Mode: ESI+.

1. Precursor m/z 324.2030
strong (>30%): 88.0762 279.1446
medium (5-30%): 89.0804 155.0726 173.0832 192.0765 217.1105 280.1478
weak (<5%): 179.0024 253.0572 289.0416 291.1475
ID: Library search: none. No confident formula. Fragments with one fitting formula: 88.0762 C4H10NO+. Elutes at 1.9 min.

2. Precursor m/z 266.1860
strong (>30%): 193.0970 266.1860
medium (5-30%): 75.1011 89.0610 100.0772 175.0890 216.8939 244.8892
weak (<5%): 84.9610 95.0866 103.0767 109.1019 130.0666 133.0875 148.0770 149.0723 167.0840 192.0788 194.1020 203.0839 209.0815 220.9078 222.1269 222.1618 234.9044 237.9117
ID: Ion formula C14H24N3O2+; adduct and structure open. This scan alone may not settle the call. Elutes at 2.0 min.

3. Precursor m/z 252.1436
strong (>30%): 111.0443 [C6H7O2+] 155.0701 173.0807 [C8H13O4+ loss of C2H9NO2] 192.0766 217.1068 [C10H17O5+ loss of H2O + NH3]
medium (5-30%): 83.0497 [C5H7O+] 89.0602 [C4H9O2+] 101.0600 [C5H9O2+] 103.0756 [C5H11O2+] 107.0706 [C4H11O3+] 129.0546 [C6H9O3+] 133.0863 147.0672 149.0709 166.0996 174.0842 175.0506 193.0832 199.0966 [C10H15O4+ loss of 2 H2O + NH3] 209.1032 [C8H17O6+ loss of C2H5N] 218.0555 218.1102 235.0826
weak (<5%): 173.0602 217.0775 218.9324 236.0889
ID: [M+NH4]+ of C10H18O6; a weak lead is 6-[2-(2-hydroxyethoxy)ethoxy]-6-oxohexanoic acid, O=C(O)CCCCC(=O)OCCOCCO or something close to it. Estimated probability 0.52. Elutes at 1.9 min.
Chance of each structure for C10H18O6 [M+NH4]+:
- 6-[2-(2-hydroxyethoxy)ethoxy]-6-oxohexanoic acid, O=C(O)CCCCC(=O)OCCOCCO 41%
- bis(2-hydroxyethyl) hexanedioate, O=C(CCCCC(=O)OCCO)OCCO 22%
- bis(2-hydroxyethyl) 3-methylpentanedioate, CC(CC(=O)OCCO)CC(=O)OCCO 4%
- something else 33%

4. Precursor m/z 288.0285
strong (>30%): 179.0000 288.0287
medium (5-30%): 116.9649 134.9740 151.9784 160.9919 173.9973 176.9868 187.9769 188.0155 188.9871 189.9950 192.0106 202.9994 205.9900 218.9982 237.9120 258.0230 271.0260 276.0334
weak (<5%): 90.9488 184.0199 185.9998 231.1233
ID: Likely iron adduct ion: FeC10H16O6+. Estimated probability 0.79. Elutes at 1.9 min.

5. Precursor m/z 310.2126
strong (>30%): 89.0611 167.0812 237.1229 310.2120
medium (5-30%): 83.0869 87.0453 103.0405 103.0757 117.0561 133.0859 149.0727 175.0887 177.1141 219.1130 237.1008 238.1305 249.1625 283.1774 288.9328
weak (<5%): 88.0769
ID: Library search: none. No confident formula. Fragments with one fitting formula: 103.0757 C5H11O2+. Elutes at 2.0 min.

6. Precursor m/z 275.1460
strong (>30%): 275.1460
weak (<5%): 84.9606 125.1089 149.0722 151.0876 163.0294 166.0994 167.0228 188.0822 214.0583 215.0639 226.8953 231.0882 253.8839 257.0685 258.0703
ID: Ion formula C11H24NaO6+; adduct and structure open. This ion alone may not settle the call. Elutes at 1.9 min.

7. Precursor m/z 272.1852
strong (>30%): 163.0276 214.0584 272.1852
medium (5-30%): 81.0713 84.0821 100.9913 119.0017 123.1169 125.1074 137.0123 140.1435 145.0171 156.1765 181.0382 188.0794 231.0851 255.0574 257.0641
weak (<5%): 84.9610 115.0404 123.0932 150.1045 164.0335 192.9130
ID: Tentative composition C14H26NO4+. This scan alone may not settle the call. Some main peaks are unassigned, so the spectrum may be mixed. Elutes at 1.9 min.

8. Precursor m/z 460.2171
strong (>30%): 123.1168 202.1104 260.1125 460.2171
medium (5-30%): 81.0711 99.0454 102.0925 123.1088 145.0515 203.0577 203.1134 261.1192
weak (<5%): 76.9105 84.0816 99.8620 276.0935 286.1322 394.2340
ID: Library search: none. No confident formula. Fragments with one fitting formula: 145.0515 C7H5N4+, 123.1168 C9H15+. Elutes at 2.0 min.

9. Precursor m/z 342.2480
strong (>30%): 89.0602 [C4H9O2+] 103.0757 [C5H11O2+] 133.0859 147.1016 [C7H15O3+] 297.1903 [C13H29O7+ loss of C2H7N] 342.2481 [C15H36NO7+ precursor]
medium (5-30%): 87.0446 [C4H7O2+] 103.0393 [C4H7O3+] 104.0802 149.0729 177.1120 [C8H17O4+] 193.1002 297.1596 298.1948
ID: Likely formula C15H32O7 ([M+NH4]+, ion C15H36NO7+). This scan alone may not settle the call. Estimated probability 0.75. Elutes at 2.0 min.

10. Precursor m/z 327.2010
strong (>30%): 89.0602 [C4H9O2+ from *CCOCCO] 133.0859
medium (5-30%): 117.0927 134.0895 149.0709 167.0814 177.1126 [C8H17O4+ from *CCOCCOCCOCCO] 207.1126 283.1724 327.2010 [C14H31O8+ precursor]
weak (<5%): 87.0455 90.0642 135.1034
ID: [M+H]+ of C14H30O8, probably heptaethylene glycol, OCCOCCOCCOCCOCCOCCOCCO. This scan alone may not settle the call. Estimated probability 0.78. Elutes at 1.9 min.
Chance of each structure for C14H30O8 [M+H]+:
- heptaethylene glycol, OCCOCCOCCOCCOCCOCCOCCO 78%
- something else 22%

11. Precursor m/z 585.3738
strong (>30%): 102.0917 [C5H12NO+] 202.1071 [C9H16NO4+] 585.3743 [C30H53N2O9+ precursor]
medium (5-30%): 84.0822 123.1170 [C9H15+] 145.0515 284.1858 [C15H26NO4+] 302.2008 385.2696 [C20H37N2O5+] 402.2202
weak (<5%): 81.0711 103.0962 128.1087 184.1720 203.1136 485.3656
ID: Tentative composition C30H53N2O9+. Estimated probability 0.69. Elutes at 2.0 min.
Chance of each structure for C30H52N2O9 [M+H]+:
- CC1(C)CC(OC(=O)CCC(=O)OC2CC(C)(C)N(CCOC(=O)CCC(=O)O)C(C)(C)C2)CC(C)(C)N1CCO (in silico) 10%
- something else 90%

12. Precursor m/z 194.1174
strong (>30%): 135.0440 [C8H7O2+ loss of C3H9N] 194.1175 [C11H16NO2+ precursor]
medium (5-30%): 89.0601 136.0476 170.9727
weak (<5%): 84.9610 99.9885 107.0506 109.9590 117.9990 133.0874 141.9721 142.9802 149.0726 171.9606 172.9547 188.9272
ID: Ion formula C11H16NO2+; adduct and structure open. This scan alone may not settle the call. Estimated probability 0.96. Elutes at 1.9 min.

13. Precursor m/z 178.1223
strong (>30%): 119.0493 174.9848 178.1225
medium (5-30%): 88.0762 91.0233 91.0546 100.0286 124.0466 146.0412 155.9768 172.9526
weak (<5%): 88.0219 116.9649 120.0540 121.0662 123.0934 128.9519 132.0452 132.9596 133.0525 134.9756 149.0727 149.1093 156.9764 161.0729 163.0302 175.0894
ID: Ion formula C11H16NO+; adduct and structure open. This scan alone may not settle the call. Elutes at 2.0 min.

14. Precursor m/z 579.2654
strong (>30%): 301.1267
medium (5-30%): 214.0587 [C9H9N3NaO2+] 302.1298
ID: Tentative composition C26H36N8NaO6+. This ion alone may not settle the call. Estimated probability 0.70. Elutes at 2.0 min.

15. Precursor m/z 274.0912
strong (>30%): 126.0915 [C7H12NO+] 188.0794 [C8H11N3NaO+ loss of C2H2N2O2] 214.0587 [C9H9N3NaO2+ loss of CH4N2O] 231.0848 [C9H12N4NaO2+ loss of HNCO] 257.0644 [C10H10N4NaO3+ loss of NH3] 274.0919 [C10H13N5NaO3+ precursor]
medium (5-30%): 125.1076 [C7H13N2+] 149.0728 151.0878 [C8H11N2O+] 163.0300 166.0998 181.0400 215.0639 250.9431
weak (<5%): 81.0710 [C6H9+] 84.9608 91.9269 99.9878 100.0774 117.9990 119.0025 123.0925 [C7H11N2+] 127.0967 204.1148 214.9226 232.9310 256.1482 270.9080
ID: Tentative composition C10H13N5NaO3+. Estimated probability 0.59. Elutes at 2.0 min.

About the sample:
Source: Homo sapiens
Acquired on: Q Exactive
Study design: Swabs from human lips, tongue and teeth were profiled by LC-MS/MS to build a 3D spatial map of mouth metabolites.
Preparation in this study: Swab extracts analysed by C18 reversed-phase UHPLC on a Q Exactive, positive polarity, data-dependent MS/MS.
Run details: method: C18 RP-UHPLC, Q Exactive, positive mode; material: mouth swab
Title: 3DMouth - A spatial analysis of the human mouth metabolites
